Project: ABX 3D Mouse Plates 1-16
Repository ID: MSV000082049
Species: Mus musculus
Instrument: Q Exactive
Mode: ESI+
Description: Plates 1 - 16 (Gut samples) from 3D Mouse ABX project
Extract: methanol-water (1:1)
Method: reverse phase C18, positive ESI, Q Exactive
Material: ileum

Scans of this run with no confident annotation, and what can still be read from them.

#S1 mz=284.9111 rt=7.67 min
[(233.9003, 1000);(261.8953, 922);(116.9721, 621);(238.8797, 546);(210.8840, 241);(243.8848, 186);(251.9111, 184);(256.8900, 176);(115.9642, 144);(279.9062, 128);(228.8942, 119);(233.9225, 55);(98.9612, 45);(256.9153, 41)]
Reads as inorganic or metal-containing ion.

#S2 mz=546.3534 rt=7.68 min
[(104.1073, 1000) = C5H14NO+;(487.2805, 281) = C23H45NaO7P+ loss of C3H9N;(146.9818, 276) = C2H5NaO4P+;(522.8912, 70);(120.1160, 68);(283.2422, 64) = C21H31+;(84.0195, 63)]
Tentatively the lipid LPC 18:0 (C26H54NO7P, [M+Na]+).

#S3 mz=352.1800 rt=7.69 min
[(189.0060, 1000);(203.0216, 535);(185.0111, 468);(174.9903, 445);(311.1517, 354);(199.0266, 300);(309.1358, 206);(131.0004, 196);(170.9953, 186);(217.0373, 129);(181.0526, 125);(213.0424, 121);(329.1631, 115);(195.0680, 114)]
Reads as metal adduct ion.

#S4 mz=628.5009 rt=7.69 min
[(89.0600, 1000) = C4H9O2+;(133.0862, 578) = C6H13O3+;(177.1128, 127) = C8H17O4+;(415.2571, 112);(87.0443, 57) = C4H7O2+;(59.0496, 22);(90.0634, 21);(221.1388, 20)]
Tentatively CCCCCCCCCCCCCCOCCOCCOCCOCCOCCOCCOCCOCCOCCO or a related isomer (C32H66O10, [M+NH4]+). Likely class: Organooxygen compounds.
Candidates for C32H66O10 [M+NH4]+, with the chance of each: 0.66 CCCCCCCCCCCCCCOCCOCCOCCOCCOCCOCCOCCOCCOCCO; 0.34 other

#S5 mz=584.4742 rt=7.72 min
[(89.0599, 1000) = C4H9O2+;(133.0862, 647) = C6H13O3+;(177.1126, 224) = C8H17O4+;(371.2288, 187) = C16H35O9+;(87.0444, 46) = C4H7O2+;(283.1762, 42) = C12H27O7+]
Tentatively CCCCCCCCCCCCCCOCCOCCOCCOCCOCCOCCOCCOCCO or a related isomer (C30H62O9, [M+NH4]+). Likely class: Organooxygen compounds.
Candidates for C30H62O9 [M+NH4]+, with the chance of each: 0.60 CCCCCCCCCCCCCCOCCOCCOCCOCCOCCOCCOCCOCCO; 0.40 other

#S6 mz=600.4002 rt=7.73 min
[(104.1072, 1000) = C5H14NO+;(541.3271, 238) = C27H51NaO7P+ loss of C3H9N;(146.9819, 196) = C2H5NaO4P+;(59.0497, 112) = C3H7O+;(86.0966, 71) = C5H12N+;(281.1478, 62);(593.3274, 59);(544.4524, 47);(73.9398, 45);(131.8985, 44);(53.9330, 38)]
Ion C30H60NNaO7P+, likely [M+Na]+ of C30H60NO7P; structure open. Likely class: Glycerophospholipids.

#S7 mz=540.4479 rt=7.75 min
[(89.0600, 1000);(133.0862, 631);(327.2020, 237) = C14H31O8+;(177.1125, 145);(239.1495, 34);(87.0443, 30);(283.1760, 26);(107.0703, 23)]
Tentatively CCCCCCCCCCCCCCOCCOCCOCCOCCOCCOCCOCCO or a related isomer (C28H58O8, [M+NH4]+). Likely class: Organooxygen compounds.
Candidates for C28H58O8 [M+NH4]+, with the chance of each: 0.61 CCCCCCCCCCCCCCOCCOCCOCCOCCOCCOCCOCCO; 0.39 other

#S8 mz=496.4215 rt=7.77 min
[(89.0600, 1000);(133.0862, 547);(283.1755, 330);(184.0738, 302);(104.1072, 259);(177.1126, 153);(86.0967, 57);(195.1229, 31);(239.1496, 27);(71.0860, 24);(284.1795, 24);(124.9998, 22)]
Small ions: 133.0862 C6H13O3+, 104.1072 C5H14NO+, 89.0600 C4H9O2+, 86.0967 C5H12N+. Formula: undetermined. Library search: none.

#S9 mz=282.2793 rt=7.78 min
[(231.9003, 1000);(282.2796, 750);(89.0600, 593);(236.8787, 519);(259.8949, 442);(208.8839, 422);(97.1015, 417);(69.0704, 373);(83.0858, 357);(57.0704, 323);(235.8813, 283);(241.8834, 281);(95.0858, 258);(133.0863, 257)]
Ion formula C18H36NO+; adduct and structure open.

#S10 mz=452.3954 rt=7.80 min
[(89.0599, 1000);(133.0862, 639);(239.1495, 536) = C10H23O6+;(177.1124, 90);(151.0969, 49) = C6H15O4+]
[M+NH4]+ of C24H50O6; probably CCCCCCCCCCCCCCOCCOCCOCCOCCOCCO or a near isomer. Likely class: Organooxygen compounds.
Candidates for C24H50O6 [M+NH4]+, with the chance of each: 0.75 CCCCCCCCCCCCCCOCCOCCOCCOCCOCCO; 0.25 other

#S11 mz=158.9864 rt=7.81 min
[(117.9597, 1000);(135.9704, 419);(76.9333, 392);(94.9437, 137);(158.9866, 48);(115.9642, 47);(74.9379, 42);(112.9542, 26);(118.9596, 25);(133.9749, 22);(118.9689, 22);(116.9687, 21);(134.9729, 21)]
Reads as inorganic or metal-containing ion.

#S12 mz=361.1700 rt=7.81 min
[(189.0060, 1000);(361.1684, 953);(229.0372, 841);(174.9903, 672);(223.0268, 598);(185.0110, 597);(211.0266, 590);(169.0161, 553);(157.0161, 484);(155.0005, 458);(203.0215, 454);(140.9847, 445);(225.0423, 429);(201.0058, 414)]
Likely nickel adduct ion: NiC17H35O2S+.

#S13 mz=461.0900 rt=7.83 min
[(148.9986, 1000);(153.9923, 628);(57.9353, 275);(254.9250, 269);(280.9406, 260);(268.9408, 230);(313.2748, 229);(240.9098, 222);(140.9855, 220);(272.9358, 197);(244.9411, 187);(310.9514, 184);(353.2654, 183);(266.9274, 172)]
Reads as inorganic or metal-containing ion.

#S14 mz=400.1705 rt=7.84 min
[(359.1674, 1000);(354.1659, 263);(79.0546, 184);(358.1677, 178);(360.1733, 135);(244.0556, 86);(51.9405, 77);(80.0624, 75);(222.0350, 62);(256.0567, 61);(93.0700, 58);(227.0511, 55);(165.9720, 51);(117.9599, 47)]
Mass differences fit CH2O2 to 354.1659. Small ions: 93.0700 C7H9+, 79.0546 C6H7+. Formula candidates: C21H26N3O3S+ 0.12. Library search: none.

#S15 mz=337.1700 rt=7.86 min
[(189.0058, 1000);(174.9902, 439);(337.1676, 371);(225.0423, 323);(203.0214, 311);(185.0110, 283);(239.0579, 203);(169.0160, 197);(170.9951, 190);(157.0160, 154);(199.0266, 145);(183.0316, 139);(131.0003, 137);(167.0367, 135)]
Likely nickel adduct ion: NiC15H35O2S+.

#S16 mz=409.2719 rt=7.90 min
[(169.0263, 1000) = C4H10O5P+;(112.9999, 743) = CH6O4P+;(83.0857, 119) = C6H11+;(97.1013, 107) = C7H13+;(57.0340, 102) = C3H5O+;(69.0702, 88) = C5H9+;(57.0705, 82) = C4H9+;(95.0857, 63) = C7H11+;(71.0859, 61) = C5H11+;(111.1166, 43) = C8H15+;(85.1014, 43) = C6H13+;(81.0701, 39);(109.1017, 36);(55.0547, 35)]
Ion C20H42O6P+, likely [M+H]+ of C20H41O6P; structure open.
Candidates for C20H41O6P [M+H]+, with the chance of each: 0.19 CCCCCCCCCCCCCCCC1OCC(COP(=O)(O)OC)O1 (in silico); 0.81 other

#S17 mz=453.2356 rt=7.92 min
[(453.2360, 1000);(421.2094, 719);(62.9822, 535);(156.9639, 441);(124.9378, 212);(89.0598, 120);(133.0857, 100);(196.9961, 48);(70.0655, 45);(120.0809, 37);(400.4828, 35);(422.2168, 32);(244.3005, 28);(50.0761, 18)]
Mass differences fit CH4O to 421.2094. Small ions: 120.0809 C8H10N+, 89.0598 C4H9O2+, 70.0655 C4H8N+. Formula: undetermined. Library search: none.

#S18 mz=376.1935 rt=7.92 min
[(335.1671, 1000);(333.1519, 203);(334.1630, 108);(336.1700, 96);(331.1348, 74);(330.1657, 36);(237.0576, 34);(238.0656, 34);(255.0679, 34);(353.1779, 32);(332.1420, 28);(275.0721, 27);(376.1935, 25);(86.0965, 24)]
Formula candidates: C21H30NO3S+ 0.10. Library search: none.

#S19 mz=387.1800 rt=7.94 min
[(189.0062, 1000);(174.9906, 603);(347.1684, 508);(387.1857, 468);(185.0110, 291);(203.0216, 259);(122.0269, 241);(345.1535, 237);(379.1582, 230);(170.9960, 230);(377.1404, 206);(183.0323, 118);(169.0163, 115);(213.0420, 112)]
Reads as metal adduct ion.

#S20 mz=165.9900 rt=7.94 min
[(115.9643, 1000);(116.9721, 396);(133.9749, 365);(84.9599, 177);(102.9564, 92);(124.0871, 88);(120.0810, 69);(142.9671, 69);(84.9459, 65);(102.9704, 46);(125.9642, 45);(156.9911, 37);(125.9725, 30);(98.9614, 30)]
Reads as inorganic or metal-containing ion.

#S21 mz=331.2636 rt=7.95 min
[(331.2635, 1000) = C22H35O2+ (precursor);(95.0857, 310) = C7H11+;(133.1013, 285) = C10H13+;(81.0701, 275) = C6H9+;(161.1332, 238) = C12H17+;(119.0862, 227) = C9H11+;(121.1013, 221) = C9H13+;(67.0546, 208) = C5H7+;(109.1013, 199) = C8H13+;(93.0701, 171) = C7H9+;(135.1170, 166) = C10H15+;(105.0701, 160) = C8H9+;(147.1170, 153) = C11H15+;(107.0860, 121) = C8H11+]
Tentatively the lipid FA 22:4;O (C22H36O3, [M+H-H2O]+).

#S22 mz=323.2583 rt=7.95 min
[(323.2581, 1000) = C20H35O3+ (precursor);(305.2462, 189);(179.1431, 101) = C12H19O+;(95.0856, 95) = C7H11+;(121.1013, 89) = C9H13+;(276.8554, 89);(81.0701, 88) = C6H9+;(107.0856, 75) = C8H11+;(69.0702, 40) = C5H9+;(93.0700, 39) = C7H9+;(97.1012, 38) = C7H13+;(139.1117, 38) = C9H15O+;(109.1016, 38) = C8H13+;(151.1116, 38) = C10H15O+]
Ion C20H35O3+, likely [M+H]+ of C20H34O3; structure open. Likely class: Hydroxy acids and derivatives.
Candidates for C20H34O3 [M+H]+, with the chance of each: 0.19 CCCc1oc(CCCCCCCCCCC(=O)O)c(C)c1C; 0.10 CCCCCc1oc(CCCCCCCCC(=O)O)c(C)c1C; 0.71 other

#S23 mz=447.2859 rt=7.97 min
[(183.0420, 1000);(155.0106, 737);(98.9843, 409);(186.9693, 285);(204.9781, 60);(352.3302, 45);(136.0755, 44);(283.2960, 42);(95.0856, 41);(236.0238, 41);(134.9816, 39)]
Formula candidates: C21H45NaO6P+ 0.20. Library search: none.

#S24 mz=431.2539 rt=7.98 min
[(431.2546, 1000) = C20H41NaO6P+ (precursor);(169.0263, 581);(191.0083, 258) = C4H9NaO5P+;(113.0001, 250);(134.9821, 155) = CH5NaO4P+;(337.2726, 51) = C19H38NaO3+ loss of CH3O3P;(81.0701, 32) = C6H9+;(416.7282, 31);(71.0863, 25) = C5H11+]
Best ion formula, uncertain: C20H41NaO6P+.
Candidates for C20H41O6P [M+Na]+, with the chance of each: 0.13 CCCCCCCCCCCCCCCC1OCC(COP(=O)(O)OC)O1 (in silico); 0.87 other

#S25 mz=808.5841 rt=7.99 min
[(146.9820, 1000) = C2H5NaO4P+;(86.0966, 475) = C5H12N+;(625.5172, 143);(81.0701, 124) = C6H9+;(95.0856, 93) = C7H11+;(57.0703, 47) = C4H9+;(67.0546, 33);(71.0857, 31);(59.0496, 29);(626.5282, 28);(203.8234, 24);(109.1017, 24);(420.4330, 21)]
Ion C44H84NNaO8P+, likely [M+Na]+ of C44H84NO8P; structure open. Likely class: Glycerophospholipids.

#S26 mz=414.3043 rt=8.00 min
[(150.0587, 1000) = C5H12NO2S+;(104.0530, 667) = C4H10NS+;(133.0321, 357) = C5H9O2S+;(56.0501, 152) = C3H6N+;(366.3012, 140) = C22H40NO3+ loss of CH4S;(95.0859, 80) = C7H11+;(61.0110, 30);(355.8777, 24);(392.9233, 24);(272.9543, 22);(398.6970, 21)]
Likely the lipid FA 18:1 amide of methionine (C23H43NO3S, [M+H]+).

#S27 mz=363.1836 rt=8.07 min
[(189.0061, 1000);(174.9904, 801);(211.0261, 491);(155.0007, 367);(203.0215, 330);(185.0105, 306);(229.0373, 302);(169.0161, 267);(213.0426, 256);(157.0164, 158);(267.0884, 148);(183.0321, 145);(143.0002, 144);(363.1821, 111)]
Reads as metal adduct ion.

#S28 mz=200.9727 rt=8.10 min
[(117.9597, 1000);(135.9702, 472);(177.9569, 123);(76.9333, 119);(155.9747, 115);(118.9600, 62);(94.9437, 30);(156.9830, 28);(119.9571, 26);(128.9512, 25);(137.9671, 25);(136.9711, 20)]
Reads as inorganic or metal-containing ion.

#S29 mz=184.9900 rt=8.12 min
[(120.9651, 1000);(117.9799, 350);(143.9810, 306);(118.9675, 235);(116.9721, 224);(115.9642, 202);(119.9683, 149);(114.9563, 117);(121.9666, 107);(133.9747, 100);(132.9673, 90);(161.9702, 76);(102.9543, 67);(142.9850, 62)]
Reads as inorganic or metal-containing ion.
